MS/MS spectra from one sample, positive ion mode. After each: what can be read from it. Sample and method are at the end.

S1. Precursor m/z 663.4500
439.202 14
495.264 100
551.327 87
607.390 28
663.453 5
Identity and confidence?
Likely Tris(2,4-di-tert-butylphenyl)phosphate, CC(C)(C)c1ccc(OP(=O)(Oc2ccc(C(C)(C)C)cc2C(C)(C)C)Oc2ccc(C(C)(C)C)cc2C(C)(C)C)c(C(C)(C)C)c1 (C42H63O4P, [M+H]+). Likely class: Organic phosphoric acids and derivatives. It comes off at 0.1 min.
Assigned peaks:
- m/z 439.202 C26H32O4P+
- m/z 495.264 C30H40O4P+
- m/z 551.327 C34H48O4P+
- m/z 607.390 C38H56O4P+ (C4H8 lost)
- m/z 663.453 C42H64O4P+ precursor
Chance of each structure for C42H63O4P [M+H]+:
- Tris(2,4-di-tert-butylphenyl)phosphate, CC(C)(C)c1ccc(OP(=O)(Oc2ccc(C(C)(C)C)cc2C(C)(C)C)Oc2ccc(C(C)(C)C)cc2C(C)(C)C)c(C(C)(C)C)c1 0.80
- tris(3,5-ditert-butylphenyl) phosphate, CC(C)(C)c1cc(OP(=O)(Oc2cc(C(C)(C)C)cc(C(C)(C)C)c2)Oc2cc(C(C)(C)C)cc(C(C)(C)C)c2)cc(C(C)(C)C)c1 0.04
- none of these 0.16

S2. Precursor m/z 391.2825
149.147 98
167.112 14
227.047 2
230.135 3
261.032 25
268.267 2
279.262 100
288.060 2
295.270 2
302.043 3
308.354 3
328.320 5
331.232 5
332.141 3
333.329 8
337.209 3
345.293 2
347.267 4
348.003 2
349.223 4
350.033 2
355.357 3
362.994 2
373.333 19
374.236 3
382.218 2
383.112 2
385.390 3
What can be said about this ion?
Ion formula probably C24H39O4+. A better scan would help confirm this. Some main peaks are unassigned, so the spectrum may be mixed. It comes off at 0.1 min.

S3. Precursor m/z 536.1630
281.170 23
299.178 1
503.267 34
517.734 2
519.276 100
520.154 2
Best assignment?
Ion formula probably C26H26F4N3O3S+. A better scan would help confirm this. Some main peaks are unassigned, so the spectrum may be mixed. It comes off at 0.2 min.

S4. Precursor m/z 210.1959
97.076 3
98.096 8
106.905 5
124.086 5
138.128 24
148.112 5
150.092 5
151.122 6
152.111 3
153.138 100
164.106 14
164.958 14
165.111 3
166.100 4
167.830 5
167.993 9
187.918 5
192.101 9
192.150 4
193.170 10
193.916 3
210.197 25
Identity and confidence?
Likely formula C12H23N3 ([M+H]+, ion C12H24N3+). A better scan would help confirm this. It comes off at 0.2 min.
Assigned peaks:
- m/z 98.096 C6H12N+
- m/z 124.086 C6H10N3+ (C6H14 lost)
- m/z 138.128 C9H16N+ (C3H8N2 lost)
- m/z 151.122 C9H15N2+ (C3H9N lost)
- m/z 153.138 C9H17N2+ (C3H7N lost)
- m/z 193.170 C12H21N2+ (NH3 lost)
- m/z 210.197 C12H24N3+ precursor

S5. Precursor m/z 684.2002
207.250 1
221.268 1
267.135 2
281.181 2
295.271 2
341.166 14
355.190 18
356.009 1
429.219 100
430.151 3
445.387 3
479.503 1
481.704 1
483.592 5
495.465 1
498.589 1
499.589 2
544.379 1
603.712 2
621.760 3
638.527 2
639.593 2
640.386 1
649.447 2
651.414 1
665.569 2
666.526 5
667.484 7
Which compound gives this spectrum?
Reads as siloxane background ion. A better scan would help confirm this. It comes off at 0.3 min.

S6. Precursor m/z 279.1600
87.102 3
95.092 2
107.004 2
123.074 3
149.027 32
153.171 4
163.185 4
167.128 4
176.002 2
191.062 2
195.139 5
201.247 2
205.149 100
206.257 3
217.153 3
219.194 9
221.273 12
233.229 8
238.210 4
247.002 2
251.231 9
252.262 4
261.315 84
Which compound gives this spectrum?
The ion is C16H23O4+. A better scan would help confirm this. Some main peaks are unassigned, so the spectrum may be mixed. It comes off at 0.3 min.

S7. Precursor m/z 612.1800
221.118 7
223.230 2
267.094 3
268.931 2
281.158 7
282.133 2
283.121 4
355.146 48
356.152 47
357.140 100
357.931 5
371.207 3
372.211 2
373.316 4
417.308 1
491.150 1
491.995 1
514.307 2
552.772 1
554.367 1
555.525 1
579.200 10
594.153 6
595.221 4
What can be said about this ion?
Reads as siloxane background ion. A better scan would help confirm this. It comes off at 0.4 min.

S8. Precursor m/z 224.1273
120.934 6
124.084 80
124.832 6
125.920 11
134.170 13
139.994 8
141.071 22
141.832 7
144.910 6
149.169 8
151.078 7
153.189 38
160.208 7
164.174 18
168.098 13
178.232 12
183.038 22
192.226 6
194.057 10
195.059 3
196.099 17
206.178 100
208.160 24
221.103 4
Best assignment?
The ion is C12H18NO3+. A better scan would help confirm this. Some main peaks are unassigned, so the spectrum may be mixed. It comes off at 0.4 min.

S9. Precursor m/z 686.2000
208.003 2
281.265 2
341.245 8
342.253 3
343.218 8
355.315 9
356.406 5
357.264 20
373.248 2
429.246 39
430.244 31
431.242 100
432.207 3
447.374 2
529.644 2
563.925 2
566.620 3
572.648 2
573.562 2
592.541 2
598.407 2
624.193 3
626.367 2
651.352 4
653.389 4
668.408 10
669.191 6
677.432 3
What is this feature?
Reads as siloxane background ion. A better scan would help confirm this. It comes off at 0.5 min.

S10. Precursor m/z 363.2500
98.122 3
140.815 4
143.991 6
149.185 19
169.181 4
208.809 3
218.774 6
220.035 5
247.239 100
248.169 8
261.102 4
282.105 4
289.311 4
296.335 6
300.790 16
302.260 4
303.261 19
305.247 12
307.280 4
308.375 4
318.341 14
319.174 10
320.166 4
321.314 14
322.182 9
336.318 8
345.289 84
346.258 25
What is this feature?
Ion formula probably C22H35O4+. A better scan would help confirm this. Some main peaks are unassigned, so the spectrum may be mixed. It comes off at 0.6 min.

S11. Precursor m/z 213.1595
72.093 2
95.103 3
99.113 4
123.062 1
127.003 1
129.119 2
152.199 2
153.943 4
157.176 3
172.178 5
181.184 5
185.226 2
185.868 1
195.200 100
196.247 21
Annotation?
The ion is C11H21N2O2+. A better scan would help confirm this. Some main peaks are unassigned, so the spectrum may be mixed. It comes off at 0.6 min.

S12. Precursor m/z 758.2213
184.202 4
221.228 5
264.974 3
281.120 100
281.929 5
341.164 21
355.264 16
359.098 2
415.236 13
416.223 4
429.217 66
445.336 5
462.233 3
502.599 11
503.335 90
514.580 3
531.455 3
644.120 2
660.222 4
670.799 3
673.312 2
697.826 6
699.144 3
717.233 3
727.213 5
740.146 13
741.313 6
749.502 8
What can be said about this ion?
Reads as siloxane background ion. A better scan would help confirm this. It comes off at 0.7 min.

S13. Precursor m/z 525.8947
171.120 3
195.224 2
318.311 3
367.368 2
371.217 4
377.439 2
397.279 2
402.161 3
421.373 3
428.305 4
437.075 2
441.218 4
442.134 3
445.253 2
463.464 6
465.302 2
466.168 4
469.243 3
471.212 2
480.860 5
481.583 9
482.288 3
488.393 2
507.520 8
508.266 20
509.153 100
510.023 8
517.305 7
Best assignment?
Reads as inorganic or metal-containing ion. A better scan would help confirm this. It comes off at 0.8 min.

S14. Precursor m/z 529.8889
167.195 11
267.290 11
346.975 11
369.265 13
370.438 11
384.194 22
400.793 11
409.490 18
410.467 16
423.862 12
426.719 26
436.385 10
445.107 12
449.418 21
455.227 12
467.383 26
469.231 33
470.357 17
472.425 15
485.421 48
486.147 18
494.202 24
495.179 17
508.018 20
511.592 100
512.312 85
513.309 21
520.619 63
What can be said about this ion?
Reads as inorganic or metal-containing ion. A better scan would help confirm this. It comes off at 0.8 min.

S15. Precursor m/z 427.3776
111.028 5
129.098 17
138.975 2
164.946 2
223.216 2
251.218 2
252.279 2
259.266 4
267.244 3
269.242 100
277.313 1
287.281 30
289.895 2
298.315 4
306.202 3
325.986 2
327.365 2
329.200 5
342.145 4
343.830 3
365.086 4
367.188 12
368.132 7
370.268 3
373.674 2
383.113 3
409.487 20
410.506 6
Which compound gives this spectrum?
Ion formula probably C26H51O4+. A better scan would help confirm this. Some main peaks are unassigned, so the spectrum may be mixed. It comes off at 0.9 min.

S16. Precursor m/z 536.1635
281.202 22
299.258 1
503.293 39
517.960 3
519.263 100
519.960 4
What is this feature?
Reads as siloxane background ion. A better scan would help confirm this. It comes off at 1.1 min.

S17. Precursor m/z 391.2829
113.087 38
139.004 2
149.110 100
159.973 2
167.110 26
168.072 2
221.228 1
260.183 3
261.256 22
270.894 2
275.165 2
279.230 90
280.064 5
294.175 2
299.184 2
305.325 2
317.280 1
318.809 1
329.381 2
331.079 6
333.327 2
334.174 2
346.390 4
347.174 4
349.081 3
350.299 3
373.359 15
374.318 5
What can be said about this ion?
Ion formula probably C24H39O4+. Some main peaks are unassigned, so the spectrum may be mixed. It comes off at 1.2 min.

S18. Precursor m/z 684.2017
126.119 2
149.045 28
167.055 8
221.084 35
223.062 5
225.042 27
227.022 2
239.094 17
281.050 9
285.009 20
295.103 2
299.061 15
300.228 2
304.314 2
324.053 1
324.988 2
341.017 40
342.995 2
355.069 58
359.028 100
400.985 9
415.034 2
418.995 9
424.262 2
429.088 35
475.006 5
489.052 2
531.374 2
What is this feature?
Reads as siloxane background ion. It comes off at 1.2 min.

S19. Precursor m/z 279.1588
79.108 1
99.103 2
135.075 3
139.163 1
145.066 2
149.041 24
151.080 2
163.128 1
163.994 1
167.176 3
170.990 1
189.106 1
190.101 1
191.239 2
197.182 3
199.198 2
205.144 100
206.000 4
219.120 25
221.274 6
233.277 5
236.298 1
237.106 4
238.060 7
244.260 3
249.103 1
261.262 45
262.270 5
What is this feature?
Ion formula probably C16H23O4+. It comes off at 1.3 min.

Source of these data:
Organism or sample type: Homo sapiens
Acquired on: LTQ Orbitrap Velos
This injection: method: lipidomics LC-MS/MS positive mode, HSS T3 column, LTQ Orbitrap Velos; material: primary human airway epithelial cells; treatment: icMERS-CoV infection; time: 48 h
Title: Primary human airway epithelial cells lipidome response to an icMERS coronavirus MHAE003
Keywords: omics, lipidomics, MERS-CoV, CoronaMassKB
